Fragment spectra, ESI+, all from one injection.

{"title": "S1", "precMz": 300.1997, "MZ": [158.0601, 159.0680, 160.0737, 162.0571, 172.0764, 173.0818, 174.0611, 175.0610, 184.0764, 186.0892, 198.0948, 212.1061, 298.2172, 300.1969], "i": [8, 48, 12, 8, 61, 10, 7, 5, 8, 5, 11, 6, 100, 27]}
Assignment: Reads as calcium adduct ion (CaC18H30N+). Estimated probability 0.54. tR 271 s.

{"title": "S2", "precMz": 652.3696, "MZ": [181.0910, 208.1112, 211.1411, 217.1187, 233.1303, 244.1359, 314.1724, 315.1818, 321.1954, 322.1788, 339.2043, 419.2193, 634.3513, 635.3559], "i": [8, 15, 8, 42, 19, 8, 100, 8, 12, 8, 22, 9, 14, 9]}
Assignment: Best ion formula, uncertain: C30H50N7O9+. A better scan would help confirm this. Estimated probability 0.75. tR 143 s.
Assigned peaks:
208.1112 C15H14N+
211.1411 C6H19N4O4+
634.3513 C30H48N7O8+ (H2O lost)

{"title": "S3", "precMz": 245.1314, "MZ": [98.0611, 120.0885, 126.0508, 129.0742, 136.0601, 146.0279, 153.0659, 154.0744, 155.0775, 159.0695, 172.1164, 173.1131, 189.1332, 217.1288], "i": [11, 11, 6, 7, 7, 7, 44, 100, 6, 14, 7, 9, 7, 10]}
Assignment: C14H17N2O2+; most likely C14H16N2O2 as [M+H]+. No structure assigned. A better scan would help confirm this. Estimated probability 0.72. tR 149 s.
Candidates, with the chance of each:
cyclo(L-Phe-D-Pro), O=C1NC(Cc2ccccc2)C(=O)N2CCCC12 as [M+H]+ (0.30)
Prolylyphenylalanine, O=C(O)C(Cc1ccccc1)NC(=O)C1CCCN1 as [M+H-H2O]+ (0.03)
CC=C1C(O)=NC(Cc2ccccc2)C(=O)N1C as [M+H]+ (in silico) (0.03)
none of these (0.64)
Assigned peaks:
98.0611 C5H8NO+ (C9H9NO lost)
153.0659 C7H9N2O2+ (C7H8 lost)

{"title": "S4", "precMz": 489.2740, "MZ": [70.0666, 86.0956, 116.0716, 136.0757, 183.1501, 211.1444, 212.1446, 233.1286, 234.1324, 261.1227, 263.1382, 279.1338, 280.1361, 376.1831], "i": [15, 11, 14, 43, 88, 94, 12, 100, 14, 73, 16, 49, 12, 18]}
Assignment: Tentatively CC(C)CC(N)C(=O)N1CCCC1C(=O)NC(Cc1ccc(O)cc1)C(=O)N1CCCC1C(=O)O or a related isomer (C25H36N4O6, [M+H]+). Likely class: Polypeptides. A better scan would help confirm this. Estimated probability 0.51. tR 149 s.
Candidates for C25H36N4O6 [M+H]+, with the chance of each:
CC(C)CC(N)C(=O)N1CCCC1C(=O)NC(Cc1ccc(O)cc1)C(=O)N1CCCC1C(=O)O (0.27)
CCC(C)C(N)C(=O)N1CCCC1C(=O)NC(Cc1ccc(O)cc1)C(=O)N1CCCC1C(=O)O (in silico) (0.04)
none of these (0.69)
Assigned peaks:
70.0666 C4H8N+
86.0956 C5H12N+
116.0716 C5H10NO2+
136.0757 C8H10NO+
183.1501 C10H19N2O+
211.1444 C11H19N2O2+
212.1446 C15H18N+
233.1286 C13H17N2O2+
261.1227 C14H17N2O3+
263.1382 C14H19N2O3+
279.1338 C14H19N2O4+
376.1831 C19H26N3O5+ (C6H11NO lost)

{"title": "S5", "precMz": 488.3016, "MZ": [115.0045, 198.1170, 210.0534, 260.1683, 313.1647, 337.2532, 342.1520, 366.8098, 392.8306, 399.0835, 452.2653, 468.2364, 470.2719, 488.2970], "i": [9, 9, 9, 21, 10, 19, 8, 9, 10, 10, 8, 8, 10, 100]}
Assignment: Best ion formula, uncertain: C26H43NNaO6+. A better scan would help confirm this. tR 217 s.

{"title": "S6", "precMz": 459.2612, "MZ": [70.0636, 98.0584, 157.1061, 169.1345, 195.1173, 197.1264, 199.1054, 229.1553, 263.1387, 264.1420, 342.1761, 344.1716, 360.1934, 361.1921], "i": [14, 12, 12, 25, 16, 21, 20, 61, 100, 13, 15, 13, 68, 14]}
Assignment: Best ion formula, uncertain: C24H35N4O5+. A better scan would help confirm this. Estimated probability 0.72. tR 147 s.
Candidates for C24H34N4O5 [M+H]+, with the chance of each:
CC(C)C(N)C(=O)N1CCCC1C(=O)N1CCCC1C(=O)NC(Cc1ccccc1)C(=O)O (in silico) (0.07)
CC(C)C(NC(=O)C1CCCN1)C(=O)N1CCCC1C(=O)NC(Cc1ccccc1)C(=O)O (in silico) (0.03)
none of these (0.90)
Assigned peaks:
70.0636 C4H8N+
169.1345 C9H17N2O+
195.1173 C15H15+
229.1553 C11H21N2O3+
263.1387 C14H19N2O3+ (C10H16N2O2 lost)
360.1934 C19H26N3O4+ (C5H9NO lost)
361.1921 C23H25N2O2+ (CH10N2O3 lost)

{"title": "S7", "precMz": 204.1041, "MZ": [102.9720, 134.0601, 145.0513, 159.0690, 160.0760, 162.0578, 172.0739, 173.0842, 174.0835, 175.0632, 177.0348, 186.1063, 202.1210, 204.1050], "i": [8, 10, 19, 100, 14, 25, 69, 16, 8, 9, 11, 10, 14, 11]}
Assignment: Reads as calcium adduct ion (CaC9H19NNa+). Estimated probability 0.77. tR 168 s.

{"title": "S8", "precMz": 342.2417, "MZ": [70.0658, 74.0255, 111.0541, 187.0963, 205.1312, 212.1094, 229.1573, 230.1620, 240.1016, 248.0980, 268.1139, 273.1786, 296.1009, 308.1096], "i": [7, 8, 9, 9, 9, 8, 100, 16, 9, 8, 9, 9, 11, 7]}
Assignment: Tentatively diprotin A, CCC(C)C(N)C(=O)N1CCCC1C(=O)NC(C(=O)O)C(C)CC or a related isomer (C17H31N3O4, [M+H]+). A better scan would help confirm this. Estimated probability 0.53. tR 145 s.
Candidates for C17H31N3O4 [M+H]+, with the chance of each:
diprotin A, CCC(C)C(N)C(=O)N1CCCC1C(=O)NC(C(=O)O)C(C)CC (0.35)
Ile-Pro-Leu, CCC(C)C(N)C(=O)N1CCCC1C(=O)NC(CC(C)C)C(=O)O (0.08)
none of these (0.57)
Assigned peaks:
70.0658 C4H8N+
74.0255 C2H4NO2+
111.0541 C5H7N2O+
187.0963 C9H15O4+ (C8H17N3 lost)
273.1786 C13H25N2O4+ (C4H7N lost)

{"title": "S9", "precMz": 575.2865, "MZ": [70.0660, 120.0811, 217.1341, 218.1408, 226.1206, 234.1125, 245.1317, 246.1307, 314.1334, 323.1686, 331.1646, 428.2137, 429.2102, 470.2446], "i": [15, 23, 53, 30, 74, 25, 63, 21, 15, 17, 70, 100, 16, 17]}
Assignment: Likely NC(=O)CCC(NC(=O)C1CCCN1C(=O)C1CCCN1C(=O)C(N)Cc1ccccc1)C(=O)NC(CO)C(=O)O or a close isomer (C27H38N6O8, [M+H]+). Likely class: Polypeptides. A better scan would help confirm this. Estimated probability 0.70. tR 140 s.
Candidates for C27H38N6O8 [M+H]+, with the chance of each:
NC(=O)CCC(NC(=O)C1CCCN1C(=O)C1CCCN1C(=O)C(N)Cc1ccccc1)C(=O)NC(CO)C(=O)O (0.70)
none of these (0.30)
Assigned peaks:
70.0660 C4H8N+
120.0811 C8H10N+
217.1341 C13H17N2O+
234.1125 C13H16NO3+
245.1317 C19H17+
246.1307 C11H20NO5+

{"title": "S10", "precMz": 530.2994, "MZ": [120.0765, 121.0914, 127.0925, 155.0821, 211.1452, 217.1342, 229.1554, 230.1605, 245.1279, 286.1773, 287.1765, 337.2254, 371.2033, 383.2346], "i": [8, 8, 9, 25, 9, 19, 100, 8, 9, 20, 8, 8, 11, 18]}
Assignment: Tentatively CCC(C)C(NC(=O)C1CCCN1C(=O)CNC(=O)C1CCCN1C(=O)C(N)Cc1ccccc1)C(=O)O or a related isomer (C27H39N5O6, [M+H]+). A better scan would help confirm this. Estimated probability 0.52. tR 160 s.
Candidates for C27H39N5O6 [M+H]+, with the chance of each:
CCC(C)C(NC(=O)C1CCCN1C(=O)CNC(=O)C1CCCN1C(=O)C(N)Cc1ccccc1)C(=O)O (0.33)
CC(C)CC(NC(=O)C1CCCN1C(=O)CNC(=O)C1CCCN1C(=O)C(N)Cc1ccccc1)C(=O)O (in silico) (0.07)
CCC(C)C(NC(=O)C1CCCN1C(=O)C(Cc1ccccc1)NC(=O)C1CCCN1C(=O)CN)C(=O)O (0.03)
none of these (0.57)
Assigned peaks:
120.0765 C3H10N3O2+
155.0821 C7H11N2O2+
211.1452 C11H19N2O2+
217.1342 C13H17N2O+
229.1554 C11H21N2O3+
245.1279 C14H17N2O2+
383.2346 C23H31N2O3+ (C4H9N3O3 lost)

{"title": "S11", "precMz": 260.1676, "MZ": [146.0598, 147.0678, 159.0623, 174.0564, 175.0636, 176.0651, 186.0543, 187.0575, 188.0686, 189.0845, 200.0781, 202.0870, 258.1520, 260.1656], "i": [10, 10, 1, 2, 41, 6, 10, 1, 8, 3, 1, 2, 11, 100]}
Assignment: C16H22NO2+; most likely C16H21NO2 as [M+H]+. No structure assigned. Estimated probability 0.76. tR 265 s.
Candidates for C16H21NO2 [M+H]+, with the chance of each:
2-heptyl-3-hydroxy-4(1H)-Quinolone, CCCCCCCc1nc2ccccc2c(O)c1O (0.38)
none of these (0.62)
Assigned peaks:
146.0598 C9H8NO+ (C7H14O lost)
174.0564 C10H8NO2+ (C6H14 lost)
188.0686 C11H10NO2+ (C5H12 lost)
202.0870 C12H12NO2+ (C4H10 lost)
260.1656 precursor

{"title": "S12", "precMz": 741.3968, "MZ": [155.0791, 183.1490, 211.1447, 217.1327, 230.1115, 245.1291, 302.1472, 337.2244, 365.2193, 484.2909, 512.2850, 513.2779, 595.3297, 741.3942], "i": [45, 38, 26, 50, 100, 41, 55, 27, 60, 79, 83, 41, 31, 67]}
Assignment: Best ion formula, uncertain: C36H53N8O9+. Estimated probability 0.65. tR 156 s.
Candidates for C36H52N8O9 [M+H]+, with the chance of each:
CCC(C)C(NC(=O)C1CCCN1C(=O)CNC(=O)C1CCCN1C(=O)C(N)Cc1ccccc1)C(=O)N1CCCC1C(=O)NC(CC(N)=O)C(=O)O (0.31)
none of these (0.69)
Assigned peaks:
183.1490 C10H19N2O+
211.1447 C11H19N2O2+
217.1327 C13H17N2O+
741.3942 precursor

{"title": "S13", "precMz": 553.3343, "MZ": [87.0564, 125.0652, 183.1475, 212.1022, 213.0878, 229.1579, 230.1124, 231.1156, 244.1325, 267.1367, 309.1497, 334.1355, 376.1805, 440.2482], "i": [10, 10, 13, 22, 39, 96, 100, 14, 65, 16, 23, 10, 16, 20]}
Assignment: C26H45N6O7+; most likely C26H44N6O7 as [M+H]+. No structure assigned. A better scan would help confirm this. Estimated probability 0.77. tR 143 s.
Candidates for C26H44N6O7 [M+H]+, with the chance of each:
CC(C)CC(N)C(=O)N1CCCC1C(=O)NC(C(=O)N1CCCC1C(=O)NC(CCC(N)=O)C(=O)O)C(C)C (0.27)
CCC(C)C(N)C(=O)N1CCCC1C(=O)NC(C(=O)N1CCCC1C(=O)NC(CCC(N)=O)C(=O)O)C(C)C (in silico) (0.06)
none of these (0.67)
Assigned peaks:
87.0564 C3H7N2O+
212.1022 C9H14N3O3+
229.1579 C16H21O+
230.1124 C9H16N3O4+
244.1325 C15H18NO2+
309.1497 C9H21N6O6+
334.1355 C11H20N5O7+
376.1805 C14H26N5O7+ (C12H19N lost)
440.2482 C20H34N5O6+ (C6H11NO lost)

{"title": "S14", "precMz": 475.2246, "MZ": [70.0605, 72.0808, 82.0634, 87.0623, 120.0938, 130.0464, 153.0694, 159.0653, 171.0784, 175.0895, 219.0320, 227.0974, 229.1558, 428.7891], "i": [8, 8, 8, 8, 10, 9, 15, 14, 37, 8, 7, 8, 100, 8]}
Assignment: C20H35N4O7S+; most likely C20H34N4O7S as [M+H]+. No structure assigned. A better scan would help confirm this. Estimated probability 0.91. tR 150 s.
Candidates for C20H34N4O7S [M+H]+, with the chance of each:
CCC(C)C(NC(=O)C1CCCN1C(=O)C(CCSC)NC(=O)C(N)CC(=O)O)C(=O)O (in silico) (0.08)
CSCCC(NC(=O)C(N)CC(=O)O)C(=O)N1CCCC1C(=O)NC(CC(C)C)C(=O)O (in silico) (0.03)
none of these (0.89)
Assigned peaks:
72.0808 C4H10N+
82.0634 C5H8N+
175.0895 C7H15N2OS+
229.1558 C11H21N2O3+

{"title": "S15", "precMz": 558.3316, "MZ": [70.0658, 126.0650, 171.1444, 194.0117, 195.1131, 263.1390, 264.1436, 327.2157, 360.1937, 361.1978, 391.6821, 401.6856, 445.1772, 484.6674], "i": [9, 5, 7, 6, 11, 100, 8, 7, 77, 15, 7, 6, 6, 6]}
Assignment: Tentatively CC(C)C(N)C(=O)NC(C(=O)N1CCCC1C(=O)N1CCCC1C(=O)NC(Cc1ccccc1)C(=O)O)C(C)C or a related isomer (C29H43N5O6, [M+H]+). A better scan would help confirm this. Estimated probability 0.50. tR 166 s.
Candidates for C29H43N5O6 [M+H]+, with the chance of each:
CC(C)C(N)C(=O)NC(C(=O)N1CCCC1C(=O)N1CCCC1C(=O)NC(Cc1ccccc1)C(=O)O)C(C)C (0.50)
none of these (0.50)
Assigned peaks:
70.0658 C4H8N+
126.0650 C5H8N3O+
195.1131 C10H15N2O2+
263.1390 C14H19N2O3+
360.1937 C19H26N3O4+ (C10H18N2O2 lost)

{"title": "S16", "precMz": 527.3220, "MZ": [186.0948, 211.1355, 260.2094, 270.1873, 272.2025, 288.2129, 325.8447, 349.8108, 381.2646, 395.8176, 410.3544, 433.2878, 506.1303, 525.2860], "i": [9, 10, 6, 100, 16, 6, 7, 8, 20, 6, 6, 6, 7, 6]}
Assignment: Best ion formula, uncertain: C26H48NaO9+. Much of the strong signal is not assigned to this ion. tR 257 s.

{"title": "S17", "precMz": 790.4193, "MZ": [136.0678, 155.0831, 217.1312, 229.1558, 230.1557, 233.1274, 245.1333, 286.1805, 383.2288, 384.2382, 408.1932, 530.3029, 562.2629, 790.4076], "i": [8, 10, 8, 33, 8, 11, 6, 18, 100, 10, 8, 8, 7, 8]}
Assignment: C41H56N7O9+; most likely C41H55N7O9 as [M+H]+. No structure assigned. A better scan would help confirm this. Estimated probability 0.73. tR 181 s.
Candidates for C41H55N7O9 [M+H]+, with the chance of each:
CCC(C)C(NC(=O)C1CCCN1C(=O)CNC(=O)C1CCCN1C(=O)C(Cc1ccccc1)NC(=O)C1CCCN1C(=O)C(N)Cc1ccc(O)cc1)C(=O)O (0.44)
none of these (0.56)
Assigned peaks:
155.0831 C7H11N2O2+
229.1558 C11H21N2O3+
230.1557 C15H20NO+
233.1274 C13H17N2O2+
790.4076 precursor

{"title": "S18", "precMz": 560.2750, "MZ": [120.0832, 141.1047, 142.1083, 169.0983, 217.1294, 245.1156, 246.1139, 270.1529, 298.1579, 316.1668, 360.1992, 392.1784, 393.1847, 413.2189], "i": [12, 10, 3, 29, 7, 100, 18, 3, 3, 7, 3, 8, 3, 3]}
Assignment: Likely CC(N)C(=O)N1CCCC1C(=O)NC(Cc1ccccc1)C(=O)N1CCCC1C(=O)NC(CCC(=O)O)C(=O)O or a close isomer (C27H37N5O8, [M+H]+). Estimated probability 0.76. tR 145 s.
Candidates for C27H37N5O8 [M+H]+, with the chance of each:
CC(N)C(=O)N1CCCC1C(=O)NC(Cc1ccccc1)C(=O)N1CCCC1C(=O)NC(CCC(=O)O)C(=O)O (0.76)
none of these (0.24)
Assigned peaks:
169.0983 C8H13N2O2+
217.1294 C8H17N4O3+
246.1139 C14H16NO3+

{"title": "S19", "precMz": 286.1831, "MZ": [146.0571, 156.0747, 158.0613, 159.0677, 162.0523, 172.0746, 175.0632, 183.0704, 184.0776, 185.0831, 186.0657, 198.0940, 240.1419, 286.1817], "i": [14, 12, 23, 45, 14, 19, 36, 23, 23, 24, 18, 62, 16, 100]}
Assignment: The ion is C18H24NO2+. Likely class: Quinolines and derivatives. Estimated probability 1.00. tR 238 s.
Assigned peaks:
158.0613 C10H8NO+ (C8H16O lost)
172.0746 C11H10NO+ (C7H14O lost)
184.0776 C12H10NO+ (C6H14O lost)
286.1817 precursor

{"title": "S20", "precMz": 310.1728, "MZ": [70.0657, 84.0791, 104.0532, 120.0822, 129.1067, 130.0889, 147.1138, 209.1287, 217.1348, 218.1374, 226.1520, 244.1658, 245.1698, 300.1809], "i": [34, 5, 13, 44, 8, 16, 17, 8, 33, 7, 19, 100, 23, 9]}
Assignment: Best ion formula, uncertain: C19H21FN3+. A better scan would help confirm this. Much of the strong signal is not assigned to this ion. tR 142 s.

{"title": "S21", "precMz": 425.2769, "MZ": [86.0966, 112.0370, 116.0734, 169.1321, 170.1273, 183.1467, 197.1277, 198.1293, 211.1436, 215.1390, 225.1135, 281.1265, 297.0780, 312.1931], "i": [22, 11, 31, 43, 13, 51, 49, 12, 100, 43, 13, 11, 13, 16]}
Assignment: C21H37N4O5+; most likely C21H36N4O5 as [M+H]+. No structure assigned. A better scan would help confirm this. Estimated probability 0.90. tR 147 s.
Candidates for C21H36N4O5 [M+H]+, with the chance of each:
CC(C)CC(N)C(=O)N1CCCC1C(=O)NC(C(=O)N1CCCC1C(=O)O)C(C)C (in silico) (0.13)
CCC(C)C(N)C(=O)N1CCCC1C(=O)NC(C(=O)N1CCCC1C(=O)O)C(C)C (in silico) (0.04)
none of these (0.83)
Assigned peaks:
86.0966 C5H12N+
169.1321 C9H17N2O+
170.1273 C8H16N3O+
197.1277 C10H17N2O2+
211.1436 C11H19N2O2+
215.1390 C10H19N2O3+
281.1265 C12H17N4O4+ (C9H20O lost)

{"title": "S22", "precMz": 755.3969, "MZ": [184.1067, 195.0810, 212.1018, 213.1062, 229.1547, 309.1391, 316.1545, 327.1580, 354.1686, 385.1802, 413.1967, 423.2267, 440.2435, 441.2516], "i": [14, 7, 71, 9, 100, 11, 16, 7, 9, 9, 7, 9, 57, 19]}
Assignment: C33H55N8O12+; most likely C33H54N8O12 as [M+H]+. No structure assigned. Estimated probability 0.84. tR 153 s.
Assigned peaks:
195.0810 C14H11O+
212.1018 C9H14N3O3+
229.1547 C11H21N2O3+

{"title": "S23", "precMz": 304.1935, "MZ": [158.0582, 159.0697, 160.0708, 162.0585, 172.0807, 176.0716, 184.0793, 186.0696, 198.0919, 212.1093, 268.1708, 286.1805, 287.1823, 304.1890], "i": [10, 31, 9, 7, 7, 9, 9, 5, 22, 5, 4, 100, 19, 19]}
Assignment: Best ion formula, uncertain: C18H26NO3+. Estimated probability 0.61. tR 238 s.
Assigned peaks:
158.0582 C10H8NO+ (C8H18O2 lost)
176.0716 C10H10NO2+ (C8H16O lost)
268.1708 C18H22NO+ (2 H2O lost)
286.1805 C18H24NO2+ (H2O lost)
304.1890 precursor

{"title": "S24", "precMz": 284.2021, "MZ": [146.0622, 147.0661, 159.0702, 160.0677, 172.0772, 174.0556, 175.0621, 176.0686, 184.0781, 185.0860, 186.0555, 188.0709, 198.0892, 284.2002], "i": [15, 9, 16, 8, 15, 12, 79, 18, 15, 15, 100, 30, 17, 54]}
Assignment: Reads as calcium adduct ion (CaC13H30N3O+). Estimated probability 0.91. tR 278 s.

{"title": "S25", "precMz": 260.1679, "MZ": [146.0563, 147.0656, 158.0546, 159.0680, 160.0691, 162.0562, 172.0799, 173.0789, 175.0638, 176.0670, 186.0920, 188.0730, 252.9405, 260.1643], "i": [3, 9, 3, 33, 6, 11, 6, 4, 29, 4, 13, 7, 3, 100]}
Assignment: Reads as calcium adduct ion (CaC15H26N+). Estimated probability 0.70. tR 210 s.

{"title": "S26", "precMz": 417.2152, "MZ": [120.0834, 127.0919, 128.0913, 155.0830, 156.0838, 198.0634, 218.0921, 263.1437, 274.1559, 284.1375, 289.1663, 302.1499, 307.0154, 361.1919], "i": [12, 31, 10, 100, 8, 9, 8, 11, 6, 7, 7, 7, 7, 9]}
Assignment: C21H29N4O5+; most likely C21H28N4O5 as [M+H]+. No structure assigned. Likely class: Polypeptides. A better scan would help confirm this. Estimated probability 0.87. tR 149 s.
Candidates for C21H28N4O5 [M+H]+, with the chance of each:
NCC(=O)N1CCCC1C(=O)NC(Cc1ccccc1)C(=O)N1CCCC1C(=O)O (in silico) (0.12)
none of these (0.88)
Assigned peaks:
155.0830 C7H11N2O2+
218.0921 C11H12N3O2+ (C10H17NO3 lost)
263.1437 C19H19O+ (C2H10N4O4 lost)
284.1375 C16H18N3O2+ (C5H11NO3 lost)
289.1663 C15H21N4O2+ (C6H8O3 lost)
302.1499 C16H20N3O3+ (C5H9NO2 lost)

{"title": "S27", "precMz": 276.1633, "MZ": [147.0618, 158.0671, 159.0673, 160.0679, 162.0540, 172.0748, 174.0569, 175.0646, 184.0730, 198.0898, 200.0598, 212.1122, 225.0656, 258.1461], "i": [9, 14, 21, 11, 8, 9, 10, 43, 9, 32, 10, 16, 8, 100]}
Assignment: Best ion formula, uncertain: C16H22NO3+. A better scan would help confirm this. Estimated probability 0.82. tR 204 s.
Assigned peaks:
162.0540 C9H8NO2+ (C7H14O lost)
172.0748 C11H10NO+ (C5H12O2 lost)
174.0569 C10H8NO2+ (C6H14O lost)
198.0898 C13H12NO+ (C3H10O2 lost)
258.1461 C16H20NO2+ (H2O lost)

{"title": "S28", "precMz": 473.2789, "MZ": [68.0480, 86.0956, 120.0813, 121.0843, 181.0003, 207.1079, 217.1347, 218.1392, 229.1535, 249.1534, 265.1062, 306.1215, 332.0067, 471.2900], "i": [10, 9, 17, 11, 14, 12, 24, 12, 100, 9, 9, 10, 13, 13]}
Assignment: C25H37N4O5+; most likely C25H36N4O5 as [M+H]+. No structure assigned. A better scan would help confirm this. Estimated probability 0.89. tR 168 s.
Candidates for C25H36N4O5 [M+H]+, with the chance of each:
CCC(C)C(NC(=O)C1CCCN1C(=O)C(Cc1ccccc1)NC(=O)C1CCCN1)C(=O)O (in silico) (0.15)
CC(C)CC(NC(=O)C1CCCN1C(=O)C(Cc1ccccc1)NC(=O)C1CCCN1)C(=O)O (in silico) (0.03)
none of these (0.82)
Assigned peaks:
68.0480 C4H6N+
86.0956 C5H12N+
120.0813 C8H10N+
207.1079 C6H15N4O4+
217.1347 C13H17N2O+
229.1535 C11H21N2O3+
249.1534 C9H21N4O4+
265.1062 C14H17O5+

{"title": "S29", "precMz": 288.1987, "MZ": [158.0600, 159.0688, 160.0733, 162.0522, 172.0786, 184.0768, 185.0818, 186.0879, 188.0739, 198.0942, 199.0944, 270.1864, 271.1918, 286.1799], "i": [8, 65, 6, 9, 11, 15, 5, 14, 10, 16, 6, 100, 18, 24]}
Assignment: The ion is C18H26NO2+. A better scan would help confirm this. Estimated probability 0.91. tR 229 s.
Assigned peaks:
158.0600 C10H8NO+ (C8H18O lost)
270.1864 C18H24NO+ (H2O lost)

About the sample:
Organism or sample type: Pseudomonas aeruginosa
Acquired on: microTOF LC
Preparation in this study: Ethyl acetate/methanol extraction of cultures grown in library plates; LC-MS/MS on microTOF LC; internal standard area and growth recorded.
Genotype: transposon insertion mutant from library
Strain: PA14
Extract: ethyl acetate/methanol
Project: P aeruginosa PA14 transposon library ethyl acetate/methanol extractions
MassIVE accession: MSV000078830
